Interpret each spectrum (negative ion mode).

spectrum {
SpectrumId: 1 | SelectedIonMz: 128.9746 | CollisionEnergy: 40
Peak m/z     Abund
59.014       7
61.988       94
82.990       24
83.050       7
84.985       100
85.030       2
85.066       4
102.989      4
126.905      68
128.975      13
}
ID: Neutral losses: CO2 to 84.985. No confident formula. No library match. The spectrum may be mixed. Elutes at 5.5 min.

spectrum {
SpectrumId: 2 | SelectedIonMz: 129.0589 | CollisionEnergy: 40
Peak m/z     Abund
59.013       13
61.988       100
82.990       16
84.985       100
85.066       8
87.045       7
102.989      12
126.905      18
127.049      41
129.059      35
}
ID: No confident formula. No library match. The spectrum may be mixed. Elutes at 5.8 min.

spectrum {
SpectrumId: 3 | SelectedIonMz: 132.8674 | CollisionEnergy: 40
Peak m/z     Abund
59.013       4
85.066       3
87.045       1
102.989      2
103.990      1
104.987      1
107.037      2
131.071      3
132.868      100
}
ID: No confident formula. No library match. Elutes at 5.7 min.

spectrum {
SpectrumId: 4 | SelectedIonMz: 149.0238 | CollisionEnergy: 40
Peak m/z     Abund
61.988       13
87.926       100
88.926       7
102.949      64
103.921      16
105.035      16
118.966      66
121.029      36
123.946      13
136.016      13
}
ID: Ion formula probably C8H5O3-. Some main peaks are unassigned, so the spectrum may be mixed. Elutes at 6.1 min.

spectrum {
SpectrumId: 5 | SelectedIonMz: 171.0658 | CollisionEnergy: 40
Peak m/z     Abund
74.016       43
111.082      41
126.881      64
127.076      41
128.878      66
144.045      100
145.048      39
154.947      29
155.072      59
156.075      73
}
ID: Ion formula probably C8H11O4-. This spectrum alone may not be enough to confirm it. Some main peaks are unassigned, so the spectrum may be mixed. Elutes at 5.8 min.

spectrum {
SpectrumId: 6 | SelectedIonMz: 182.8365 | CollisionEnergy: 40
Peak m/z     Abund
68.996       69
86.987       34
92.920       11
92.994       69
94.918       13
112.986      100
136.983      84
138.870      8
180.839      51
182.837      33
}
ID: Reads as inorganic or metal-containing ion. (p = 0.80) The spectrum may be mixed. Elutes at 6.1 min.

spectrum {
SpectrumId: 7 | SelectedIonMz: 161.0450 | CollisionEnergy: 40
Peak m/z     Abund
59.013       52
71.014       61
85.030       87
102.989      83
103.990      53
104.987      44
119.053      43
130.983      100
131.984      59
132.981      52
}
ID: No confident formula. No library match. The spectrum may be mixed. Elutes at 6.0 min.

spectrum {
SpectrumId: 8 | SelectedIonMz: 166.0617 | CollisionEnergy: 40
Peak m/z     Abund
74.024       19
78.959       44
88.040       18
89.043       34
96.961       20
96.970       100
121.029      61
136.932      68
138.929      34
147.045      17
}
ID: No confident formula. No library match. Elutes at 5.5 min.

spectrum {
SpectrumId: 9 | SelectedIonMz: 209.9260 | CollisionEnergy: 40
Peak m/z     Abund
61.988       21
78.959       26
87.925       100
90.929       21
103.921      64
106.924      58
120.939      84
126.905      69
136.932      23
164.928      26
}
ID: Reads as inorganic or metal-containing ion. (p = 0.80). Elutes at 5.7 min.

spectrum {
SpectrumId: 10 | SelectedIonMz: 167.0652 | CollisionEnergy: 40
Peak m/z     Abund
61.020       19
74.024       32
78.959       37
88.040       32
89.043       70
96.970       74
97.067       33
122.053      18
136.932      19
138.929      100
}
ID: No confident formula. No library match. Elutes at 6.2 min.

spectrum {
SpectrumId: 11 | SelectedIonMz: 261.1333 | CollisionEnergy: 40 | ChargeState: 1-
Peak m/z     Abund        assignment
90.934       3
102.949      4
125.097      100          C8H13O-
126.100      8
126.905      4
126.979      3
146.939      2
160.016      3
187.097      58           C9H15O4- (C3H6O2 lost)
188.100      4
}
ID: Ion formula probably C12H21O6-. (p = 0.89). Elutes at 6.3 min.

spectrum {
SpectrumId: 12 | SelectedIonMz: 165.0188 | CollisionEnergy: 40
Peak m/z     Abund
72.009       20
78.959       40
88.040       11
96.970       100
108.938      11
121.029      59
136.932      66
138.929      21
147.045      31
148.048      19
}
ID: Likely formula C8H6O4 ([M-H]-, ion C8H5O4-). Some main peaks are unassigned, so the spectrum may be mixed. The spectrum may be mixed. Elutes at 5.7 min.

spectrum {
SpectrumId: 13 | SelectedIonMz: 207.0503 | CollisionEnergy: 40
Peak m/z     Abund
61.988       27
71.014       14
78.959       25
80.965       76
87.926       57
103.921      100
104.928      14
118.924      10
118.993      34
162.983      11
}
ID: No confident formula. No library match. Elutes at 5.4 min.

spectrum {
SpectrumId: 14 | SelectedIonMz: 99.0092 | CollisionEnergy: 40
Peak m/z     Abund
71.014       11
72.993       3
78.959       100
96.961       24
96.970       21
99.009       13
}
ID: Reads as inorganic or metal-containing ion. (p = 0.80). Elutes at 5.6 min.

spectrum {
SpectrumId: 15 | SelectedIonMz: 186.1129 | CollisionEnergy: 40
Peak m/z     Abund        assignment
57.034       4            C3H5O-
59.014       15           C2H3O2-
97.066       14           C6H9O- (C3H7NO2 lost)
99.926       8
116.928      4
123.081      15           C8H11O- (CH5NO2 lost)
125.097      100          C8H13O- (CH3NO2 lost)
126.100      8
141.092      40           C8H13O2- (CH3NO lost)
186.113      32           precursor
}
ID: Ion formula probably C9H16NO3-. This spectrum alone may not be enough to confirm it. (p = 0.74). Elutes at 5.6 min.

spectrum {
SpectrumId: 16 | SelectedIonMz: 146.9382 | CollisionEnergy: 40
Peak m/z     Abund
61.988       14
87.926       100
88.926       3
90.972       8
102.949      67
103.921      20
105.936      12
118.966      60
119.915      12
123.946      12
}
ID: Reads as inorganic or metal-containing ion. (p = 0.80). Elutes at 5.6 min.

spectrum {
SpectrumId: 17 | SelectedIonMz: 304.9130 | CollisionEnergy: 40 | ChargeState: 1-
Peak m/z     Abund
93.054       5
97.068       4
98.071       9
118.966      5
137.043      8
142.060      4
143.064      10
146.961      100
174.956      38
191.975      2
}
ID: Reads as inorganic or metal-containing ion. (p = 0.80). Elutes at 6.0 min.

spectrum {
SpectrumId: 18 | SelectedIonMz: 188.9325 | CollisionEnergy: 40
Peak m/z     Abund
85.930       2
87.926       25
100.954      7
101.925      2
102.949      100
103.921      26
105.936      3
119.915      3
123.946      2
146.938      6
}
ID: Reads as inorganic or metal-containing ion. (p = 0.80). Elutes at 6.1 min.

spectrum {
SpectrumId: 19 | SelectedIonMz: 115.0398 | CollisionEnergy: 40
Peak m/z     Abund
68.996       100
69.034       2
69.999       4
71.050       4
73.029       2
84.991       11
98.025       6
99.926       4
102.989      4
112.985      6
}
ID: Ion formula probably C5H7O3-. Another ion of the same compound would help confirm this. Some main peaks are unassigned, so the spectrum may be mixed. The spectrum may be mixed. Elutes at 5.6 min.

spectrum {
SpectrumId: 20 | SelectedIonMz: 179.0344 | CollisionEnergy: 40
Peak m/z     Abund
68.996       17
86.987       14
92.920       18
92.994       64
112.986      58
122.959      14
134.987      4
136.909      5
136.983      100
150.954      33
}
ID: Ion formula probably C9H7O4-. Some main peaks are unassigned, so the spectrum may be mixed. The spectrum may be mixed. Elutes at 6.0 min.

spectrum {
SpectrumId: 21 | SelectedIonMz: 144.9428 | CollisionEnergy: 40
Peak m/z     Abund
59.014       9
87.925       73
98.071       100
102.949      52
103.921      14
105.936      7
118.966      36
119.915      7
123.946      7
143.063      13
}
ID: Reads as inorganic or metal-containing ion. (p = 0.80) The spectrum may be mixed. Elutes at 6.1 min.

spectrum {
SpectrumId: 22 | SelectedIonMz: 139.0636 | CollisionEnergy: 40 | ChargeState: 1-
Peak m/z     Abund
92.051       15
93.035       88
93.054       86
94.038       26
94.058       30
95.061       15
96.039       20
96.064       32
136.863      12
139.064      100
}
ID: No confident formula. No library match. The spectrum may be mixed. Elutes at 5.5 min.

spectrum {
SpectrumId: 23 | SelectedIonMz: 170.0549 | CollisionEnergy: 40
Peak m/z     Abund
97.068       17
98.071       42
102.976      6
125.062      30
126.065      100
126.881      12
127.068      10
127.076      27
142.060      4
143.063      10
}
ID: Neutral losses: CO2 to 126.065. No confident formula. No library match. Elutes at 6.2 min.

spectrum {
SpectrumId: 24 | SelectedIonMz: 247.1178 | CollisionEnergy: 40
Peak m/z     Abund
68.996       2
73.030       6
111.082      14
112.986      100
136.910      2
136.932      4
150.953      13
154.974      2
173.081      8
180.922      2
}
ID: Ion formula probably C11H19O6-. Some main peaks are unassigned, so the spectrum may be mixed. Elutes at 5.7 min.

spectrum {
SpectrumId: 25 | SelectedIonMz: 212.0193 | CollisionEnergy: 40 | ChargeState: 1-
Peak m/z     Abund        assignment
59.014       24           C2H3O2-
98.071       6
123.009      6
126.905      27
143.063      7
145.087      8
153.007      100
167.066      6
168.029      8            C7H6NO4- (CO2 lost)
197.989      6
}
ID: Likely formula C8H7NO6 ([M-H]-, ion C8H6NO6-). (p = 0.84). Elutes at 6.3 min.

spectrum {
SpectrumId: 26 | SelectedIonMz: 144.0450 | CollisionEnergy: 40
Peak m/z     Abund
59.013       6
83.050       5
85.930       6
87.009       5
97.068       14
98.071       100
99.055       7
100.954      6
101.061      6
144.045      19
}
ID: No confident formula. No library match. Elutes at 5.6 min.

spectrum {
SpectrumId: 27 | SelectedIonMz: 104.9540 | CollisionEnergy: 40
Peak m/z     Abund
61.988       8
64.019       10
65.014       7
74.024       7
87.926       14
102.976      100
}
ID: No confident formula. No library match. Elutes at 5.6 min.

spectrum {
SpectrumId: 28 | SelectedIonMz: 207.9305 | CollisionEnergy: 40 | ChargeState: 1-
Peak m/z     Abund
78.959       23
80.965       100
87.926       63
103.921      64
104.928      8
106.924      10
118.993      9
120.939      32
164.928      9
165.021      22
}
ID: Reads as inorganic or metal-containing ion. (p = 0.80). Elutes at 5.5 min.

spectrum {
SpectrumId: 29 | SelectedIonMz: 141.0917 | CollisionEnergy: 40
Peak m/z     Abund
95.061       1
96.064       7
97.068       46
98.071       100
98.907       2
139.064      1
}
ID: Likely formula C8H14O2 ([M-H]-, ion C8H13O2-). Some main peaks are unassigned, so the spectrum may be mixed. Elutes at 6.0 min.

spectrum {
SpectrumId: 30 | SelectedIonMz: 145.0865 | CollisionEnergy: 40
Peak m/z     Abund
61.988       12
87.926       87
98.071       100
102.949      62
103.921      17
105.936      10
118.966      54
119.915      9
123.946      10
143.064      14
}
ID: Ion formula probably C7H13O3-. Some main peaks are unassigned, so the spectrum may be mixed. The spectrum may be mixed. Elutes at 6.1 min.

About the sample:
Organism: Caenorhabditis elegans
Method: negative mode
Fraction: 4.5-5 min
Treatment: heat shock
Sample metadata: fractionation: fraction 4.5-5 min
Data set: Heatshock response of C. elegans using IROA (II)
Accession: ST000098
